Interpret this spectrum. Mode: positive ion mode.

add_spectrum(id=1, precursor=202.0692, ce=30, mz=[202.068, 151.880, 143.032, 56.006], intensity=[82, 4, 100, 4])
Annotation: Tentatively Glucosamine, NC1C(O)OC(CO)C(O)C1O or a related isomer (C6H13NO5, [M+Na]+). Retention 8.5 min.
Possible structures for C6H13NO5 [M+Na]+ (probability): Glucosamine, NC1C(O)OC(CO)C(O)C1O 41%; 2-amino-3,4,5,6-tetrahydroxyhexanal, NC(C=O)C(O)C(O)C(O)CO 7%; 6-iminohexane-1,2,3,4,5-pentol, N=CC(O)C(O)C(O)C(O)CO 4%; something else 48%

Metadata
Species: Homo sapiens
Mass spectrometer: Thermo Q Exactive Plus Orbitrap
Method: HILIC, positive mode
Material: jejunum lumen supernatant
Time: time point 1
Sample: factor: Time point 1
Dataset: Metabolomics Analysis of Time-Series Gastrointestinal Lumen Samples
